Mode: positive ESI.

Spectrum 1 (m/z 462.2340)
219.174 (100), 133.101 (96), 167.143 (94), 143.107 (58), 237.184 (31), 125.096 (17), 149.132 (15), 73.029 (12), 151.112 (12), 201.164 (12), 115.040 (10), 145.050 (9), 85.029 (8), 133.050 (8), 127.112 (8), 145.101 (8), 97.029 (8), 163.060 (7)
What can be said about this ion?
Likely formula C21H32O10 ([M+NH4]+, ion C21H36NO10+). A better scan would help confirm this. It comes off at 5.2 min.
Fragment ions: 73.029: C3H5O2+; 85.029: C4H5O2+; 97.029: C5H5O2+; 115.040: C5H7O3+; 125.096: C8H13O+; 127.112: C8H15O+; 133.050: C5H9O4+; 133.101: C10H13+; 143.107: C8H15O2+; 145.050: C6H9O4+; 145.101: C11H13+; 149.132: C11H17+; 151.112: C10H15O+; 163.060: C6H11O5+; 167.143: C11H19O+; 201.164: C15H21+; 219.174: C15H23O+; 237.184: C15H25O2+

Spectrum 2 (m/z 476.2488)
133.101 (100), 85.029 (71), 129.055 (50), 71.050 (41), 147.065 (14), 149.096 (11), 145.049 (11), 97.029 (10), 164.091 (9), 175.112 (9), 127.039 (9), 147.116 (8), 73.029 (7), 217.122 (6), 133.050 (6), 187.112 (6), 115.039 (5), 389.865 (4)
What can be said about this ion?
Tentatively CC(C)c1ccc(COC2OC(COC3OC(C)C(O)C(O)C3O)C(O)C(O)C2O)cc1 or a related isomer (C22H34O10, [M+NH4]+). Class: Prenol lipids. It comes off at 5.2 min.
Ranked candidates for C22H34O10 [M+NH4]+: CC(C)c1ccc(COC2OC(COC3OC(C)C(O)C(O)C3O)C(O)C(O)C2O)cc1 (0.26); not listed (0.74)
Fragment ions: 71.050: C4H7O+; 73.029: C3H5O2+; 85.029: C4H5O2+; 97.029: C5H5O2+; 115.039: C5H7O3+; 127.039: C6H7O3+; 129.055: C6H9O3+; 133.050: C5H9O4+; 133.101: C10H13+; 145.049: C6H9O4+; 147.065: C6H11O4+; 147.116: C11H15+; 149.096: C10H13O+; 164.091: C6H14NO4+; 175.112: C12H15O+; 187.112: C13H15O+; 217.122: C14H17O2+

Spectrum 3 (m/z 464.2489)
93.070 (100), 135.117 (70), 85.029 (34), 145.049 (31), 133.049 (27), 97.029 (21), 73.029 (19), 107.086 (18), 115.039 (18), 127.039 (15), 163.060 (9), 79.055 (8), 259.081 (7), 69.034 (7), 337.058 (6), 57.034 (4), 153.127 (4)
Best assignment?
Tentatively CC1(C)C2C=C(COC3OC(COC4OCC(O)(CO)C4O)C(O)C(O)C3O)CC1C2 or a related isomer (C21H34O10, [M+NH4]+). Class: Prenol lipids. It comes off at 5.2 min.
Ranked candidates for C21H34O10 [M+NH4]+: CC1(C)C2CC=C(COC3OC(COC4OCC(O)(CO)C4O)C(O)C(O)C3O)C1C2 (0.07); CC1(C)C2CC=C(COC3OC(COC4OC(CO)C(O)C4O)C(O)C(O)C3O)C1C2 (0.06); CC1(C)C2C=C(COC3OC(COC4OCC(O)(CO)C4O)C(O)C(O)C3O)CC1C2 (0.06); CC1(C)C2CC=C(COC3OC(COC4OCC(O)C(O)C4O)C(O)C(O)C3O)C1C2 (0.05); not listed (0.76)
Fragment ions: 57.034: C3H5O+; 69.034: C4H5O+; 73.029: C3H5O2+; 79.055: C6H7+; 85.029: C4H5O2+; 93.070: C7H9+; 97.029: C5H5O2+; 107.086: C8H11+; 115.039: C5H7O3+; 127.039: C6H7O3+; 133.049: C5H9O4+; 135.117: C10H15+; 145.049: C6H9O4+; 153.127: C10H17O+; 163.060: C6H11O5+; 259.081: C11H15O7+

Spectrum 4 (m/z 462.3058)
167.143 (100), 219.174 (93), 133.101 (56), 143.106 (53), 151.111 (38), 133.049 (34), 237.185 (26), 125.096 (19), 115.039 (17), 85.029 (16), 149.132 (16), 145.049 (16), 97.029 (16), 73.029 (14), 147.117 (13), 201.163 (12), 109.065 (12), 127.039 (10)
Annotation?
Likely formula C23H40O8 ([M+NH4]+, ion C23H44NO8+). It comes off at 5.2 min.
Fragment ions: 73.029: C3H5O2+; 85.029: C4H5O2+; 97.029: C5H5O2+; 109.065: C7H9O+; 115.039: C5H7O3+; 125.096: C8H13O+; 127.039: C6H7O3+; 133.049: C5H9O4+; 133.101: C10H13+; 143.106: C8H15O2+; 145.049: C6H9O4+; 147.117: C11H15+; 149.132: C11H17+; 151.111: C10H15O+; 167.143: C11H19O+; 201.163: C15H21+; 219.174: C15H23O+; 237.185: C15H25O2+

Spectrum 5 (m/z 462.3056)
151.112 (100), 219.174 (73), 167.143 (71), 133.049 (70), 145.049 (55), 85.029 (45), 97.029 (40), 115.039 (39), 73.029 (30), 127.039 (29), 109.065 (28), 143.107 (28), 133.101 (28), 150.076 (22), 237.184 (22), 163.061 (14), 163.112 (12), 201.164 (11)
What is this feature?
Ion formula probably C23H44NO8+. It comes off at 5.2 min.
Fragment ions: 73.029: C3H5O2+; 85.029: C4H5O2+; 97.029: C5H5O2+; 109.065: C7H9O+; 115.039: C5H7O3+; 127.039: C6H7O3+; 133.049: C5H9O4+; 133.101: C10H13+; 143.107: C8H15O2+; 145.049: C6H9O4+; 150.076: C5H12NO4+; 151.112: C10H15O+; 163.061: C6H11O5+; 163.112: C11H15O+; 167.143: C11H19O+; 201.164: C15H21+; 219.174: C15H23O+

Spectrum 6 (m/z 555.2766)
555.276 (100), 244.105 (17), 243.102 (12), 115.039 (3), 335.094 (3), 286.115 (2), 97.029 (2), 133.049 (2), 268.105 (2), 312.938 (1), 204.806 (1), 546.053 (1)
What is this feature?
Ion formula probably C26H44NaO11+. A better scan would help confirm this. It comes off at 5.2 min.
Fragment ions: 97.029: C5H5O2+; 115.039: C5H7O3+; 133.049: C5H9O4+; 243.102: C15H15O3+; 335.094: C11H20NaO10+; 555.276: C26H44NaO11+ precursor

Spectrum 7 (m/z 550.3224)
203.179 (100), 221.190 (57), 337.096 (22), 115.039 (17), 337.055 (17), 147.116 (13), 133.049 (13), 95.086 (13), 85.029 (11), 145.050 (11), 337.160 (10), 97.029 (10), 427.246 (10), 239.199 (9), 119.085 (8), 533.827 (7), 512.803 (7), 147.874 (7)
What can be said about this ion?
Likely formula C26H44O11 ([M+NH4]+, ion C26H48NO11+). It comes off at 5.5 min.
Fragment ions: 85.029: C4H5O2+; 95.086: C7H11+; 97.029: C5H5O2+; 115.039: C5H7O3+; 119.085: C9H11+; 133.049: C5H9O4+; 145.050: C6H9O4+; 147.116: C11H15+; 203.179: C15H23+; 221.190: C15H25O+

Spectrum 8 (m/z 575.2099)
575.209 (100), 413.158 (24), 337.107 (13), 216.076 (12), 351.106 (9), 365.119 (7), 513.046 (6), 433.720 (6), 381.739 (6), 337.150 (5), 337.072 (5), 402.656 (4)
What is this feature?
Ion formula probably C27H36NaO12+. It comes off at 5.5 min.
Fragment ions: 216.076: C11H13NaO3+•; 337.150: C14H25O9+; 351.106: C15H20NaO8+; 365.119: C16H22NaO8+; 413.158: C21H26NaO7+; 575.209: C27H36NaO12+ precursor

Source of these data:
Sample origin: Operculicarya decaryi
Mass spectrometer: Orbitrap Fusion
Study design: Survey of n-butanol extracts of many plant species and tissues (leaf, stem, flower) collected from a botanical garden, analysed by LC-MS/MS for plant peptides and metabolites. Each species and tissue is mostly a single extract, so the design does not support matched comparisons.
Material: stem
Setting: botanical garden, adult live plants
Dataset: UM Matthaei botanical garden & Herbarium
Tags: Plant peptides
